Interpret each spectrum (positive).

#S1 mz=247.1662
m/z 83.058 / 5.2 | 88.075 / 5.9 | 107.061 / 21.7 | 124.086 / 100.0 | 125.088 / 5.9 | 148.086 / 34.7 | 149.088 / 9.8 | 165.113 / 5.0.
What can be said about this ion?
Tentative composition C12H19N6+. RT = 12.2 min.
Peaks:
- 107.061 C6H7N2+ (loss of C6H12N4)
- 124.086 C6H10N3+ (loss of C6H9N3)
- 148.086 C8H10N3+ (loss of C4H9N3)
- 165.113 C8H13N4+ (loss of C4H6N2)

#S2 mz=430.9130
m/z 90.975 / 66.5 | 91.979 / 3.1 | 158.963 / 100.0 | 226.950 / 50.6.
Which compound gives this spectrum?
Probably not a sample metabolite as such: salt cluster ion, C6H6O12Na7+. RT = 12.1 min

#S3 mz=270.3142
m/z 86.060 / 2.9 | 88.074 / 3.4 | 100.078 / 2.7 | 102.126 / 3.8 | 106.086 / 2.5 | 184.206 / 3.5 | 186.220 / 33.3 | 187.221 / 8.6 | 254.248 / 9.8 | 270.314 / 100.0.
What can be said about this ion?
Ion formula C18H40N+; adduct and structure open. Class: Organonitrogen compounds. A better scan would help confirm this. RT = 12.2 min.
Peaks:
- 184.206 C12H26N+ (loss of C6H14)
- 186.220 C12H28N+ (loss of C6H12)
- 270.314 precursor

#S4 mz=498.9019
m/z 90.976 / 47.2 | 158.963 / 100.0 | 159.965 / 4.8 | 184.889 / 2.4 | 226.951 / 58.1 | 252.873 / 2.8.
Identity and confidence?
Probably not a sample metabolite as such: salt cluster ion, C7H3O10F6Na6+. RT = 12.1 min

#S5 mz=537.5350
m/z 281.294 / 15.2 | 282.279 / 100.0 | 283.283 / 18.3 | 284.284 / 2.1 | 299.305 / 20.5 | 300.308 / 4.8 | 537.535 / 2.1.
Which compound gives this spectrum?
Tentatively N-[2-(hexadecanoylamino)ethyl]hexadecanamide, CCCCCCCCCCCCCCCC(=O)NCCNC(=O)CCCCCCCCCCCCCCC or a related isomer (C34H68N2O2, [M+H]+). Class: Fatty Acyls. RT = 11.4 min.
Possible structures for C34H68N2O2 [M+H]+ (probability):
- N-[2-(hexadecanoylamino)ethyl]hexadecanamide, CCCCCCCCCCCCCCCC(=O)NCCNC(=O)CCCCCCCCCCCCCCC 0.68
- none of these 0.32
Peaks:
- 281.294 C18H37N2+
- 282.279 C18H36NO+
- 299.305 C18H39N2O+
- 537.535 precursor

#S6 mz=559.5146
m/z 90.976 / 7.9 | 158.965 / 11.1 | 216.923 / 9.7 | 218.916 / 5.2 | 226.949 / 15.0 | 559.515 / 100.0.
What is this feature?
Reads as inorganic or metal-containing ion. RT = 11.9 min

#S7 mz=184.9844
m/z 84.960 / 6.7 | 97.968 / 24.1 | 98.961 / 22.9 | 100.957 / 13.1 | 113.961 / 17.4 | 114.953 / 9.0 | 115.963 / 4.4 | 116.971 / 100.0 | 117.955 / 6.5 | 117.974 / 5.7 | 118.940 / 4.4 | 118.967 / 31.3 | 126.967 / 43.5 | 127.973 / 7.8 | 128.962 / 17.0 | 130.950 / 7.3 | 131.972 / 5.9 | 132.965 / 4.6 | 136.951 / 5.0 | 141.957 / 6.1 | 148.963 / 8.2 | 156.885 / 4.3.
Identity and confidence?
Reads as inorganic or metal-containing ion. RT = 12.2 min

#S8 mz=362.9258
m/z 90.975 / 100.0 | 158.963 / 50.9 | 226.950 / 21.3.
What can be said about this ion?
Reads as inorganic or metal-containing ion. RT = 12.1 min

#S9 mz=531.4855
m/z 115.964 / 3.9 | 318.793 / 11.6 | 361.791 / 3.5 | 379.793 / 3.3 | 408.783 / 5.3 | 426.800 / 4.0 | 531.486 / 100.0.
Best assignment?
Ion formula C32H64N2NaO2+; adduct and structure open. This ion alone may not settle the call. RT = 10.7 min

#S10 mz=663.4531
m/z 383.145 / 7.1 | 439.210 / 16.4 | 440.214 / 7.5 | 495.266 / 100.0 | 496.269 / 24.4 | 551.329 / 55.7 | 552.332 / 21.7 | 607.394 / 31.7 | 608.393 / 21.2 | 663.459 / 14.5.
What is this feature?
Tentative composition C42H64O4P+. This spectrum alone may not be enough to confirm it. RT = 11.4 min

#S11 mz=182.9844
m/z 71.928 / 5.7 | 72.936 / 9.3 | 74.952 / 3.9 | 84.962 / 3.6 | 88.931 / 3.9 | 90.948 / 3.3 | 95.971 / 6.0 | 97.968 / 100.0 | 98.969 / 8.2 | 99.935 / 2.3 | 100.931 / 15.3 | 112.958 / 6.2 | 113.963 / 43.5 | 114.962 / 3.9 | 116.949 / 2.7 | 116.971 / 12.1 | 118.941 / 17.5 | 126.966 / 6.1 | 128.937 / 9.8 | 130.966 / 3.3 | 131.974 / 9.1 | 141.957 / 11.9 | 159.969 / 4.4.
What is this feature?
Reads as inorganic or metal-containing ion. RT = 12.4 min

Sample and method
Sample origin: Mus musculus
Instrument: maXis
Run details: extract: 50% methanol; method: C18 UHPLC maXis positive; treatment: DREADD stimulation; time: post-injection day 10; latitude and longitude as deposited: 34.15 N, 118.14 W; material: cecal content; genotype: ChAT-Cre
Title: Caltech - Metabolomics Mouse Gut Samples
Tags: mouse, fecal, cecum
Repository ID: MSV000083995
